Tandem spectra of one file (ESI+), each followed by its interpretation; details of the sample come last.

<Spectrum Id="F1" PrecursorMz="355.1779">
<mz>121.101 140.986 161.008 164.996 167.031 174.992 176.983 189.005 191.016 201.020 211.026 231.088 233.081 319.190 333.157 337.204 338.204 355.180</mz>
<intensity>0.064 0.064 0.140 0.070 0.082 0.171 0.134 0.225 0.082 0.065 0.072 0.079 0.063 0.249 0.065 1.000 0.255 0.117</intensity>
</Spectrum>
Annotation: Fragments with one fitting formula: 121.101 C9H13+. No formula scored well. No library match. RT 408 s.

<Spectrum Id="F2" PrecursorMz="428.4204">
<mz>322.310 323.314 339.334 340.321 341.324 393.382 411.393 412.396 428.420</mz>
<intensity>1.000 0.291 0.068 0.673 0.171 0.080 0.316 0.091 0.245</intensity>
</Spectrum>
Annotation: C25H54N3O2+; most likely C25H53N3O2 as [M+H]+. No structure assigned. Much of the strong signal is not assigned to this ion. RT 302 s.

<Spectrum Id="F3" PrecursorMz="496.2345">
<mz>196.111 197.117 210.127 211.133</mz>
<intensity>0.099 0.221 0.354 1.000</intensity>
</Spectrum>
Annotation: Candidate ion formulas, none certain: C25H38NO7S+ (90% of fragment height); C28H34NO7+ (90% of fragment height). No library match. RT 302 s.

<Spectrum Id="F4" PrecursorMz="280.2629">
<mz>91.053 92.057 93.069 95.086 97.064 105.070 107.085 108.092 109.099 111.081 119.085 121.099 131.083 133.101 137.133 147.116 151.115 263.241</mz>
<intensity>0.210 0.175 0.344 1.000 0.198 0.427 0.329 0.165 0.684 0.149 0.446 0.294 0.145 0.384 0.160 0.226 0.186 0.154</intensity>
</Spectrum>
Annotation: Ion formula probably C18H34NO+. A better scan would help confirm this. RT 451 s.

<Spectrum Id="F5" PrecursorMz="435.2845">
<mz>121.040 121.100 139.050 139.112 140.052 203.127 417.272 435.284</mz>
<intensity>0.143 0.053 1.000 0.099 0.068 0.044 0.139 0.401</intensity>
<label>"" "C9H13+" "C6H7N2O2+" "C9H15O+" "" "C10H19O4+" "C24H37N2O4+ (loss of H2O)" "C24H39N2O5+ precursor"</label>
</Spectrum>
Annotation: C24H39N2O5+; most likely C24H38N2O5 as [M+H]+. No structure assigned. RT 315 s.
Ranked candidates for C24H38N2O5 [M+H]+: 11% O=C(O)CCCCCCCCCCCCCCCCC(=O)Nc1ncccc1C(=O)O (in silico); 89% none of these

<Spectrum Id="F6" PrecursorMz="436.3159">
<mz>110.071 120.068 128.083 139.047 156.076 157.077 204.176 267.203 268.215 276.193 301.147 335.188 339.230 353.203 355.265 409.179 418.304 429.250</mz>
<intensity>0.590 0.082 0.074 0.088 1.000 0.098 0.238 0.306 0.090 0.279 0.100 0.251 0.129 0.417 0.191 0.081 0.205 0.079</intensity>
<label>"C5H8N3+" "" "" "" "C6H10N3O2+" "" "" "" "" "" "" "" "C23H31O2+ (loss of CH11N3O2)" "" "" "" "C24H40N3O3+ (loss of H2O)" ""</label>
</Spectrum>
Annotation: C24H42N3O4+; most likely C24H41N3O4 as [M+H]+. No structure assigned. Class: Carboxylic acids and derivatives. RT 312 s.
Ranked candidates for C24H41N3O4 [M+H]+: 12% CCCCCCCCCCC(=O)CCCCCCC(=O)NC(Cc1cnc[nH]1)C(=O)O (in silico); 88% none of these

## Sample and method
Organism: Mus musculus
MS platform: impact
Sample metadata: health: healthy; extract: methanol-water (1:1); method: C18 RP-UHPLC, Bruker Maxis Impact, positive ESI; material: caecum tissue
Project: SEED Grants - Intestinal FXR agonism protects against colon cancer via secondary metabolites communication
Tags: SEED Grants, Mouse, GNPS, Metabolomics
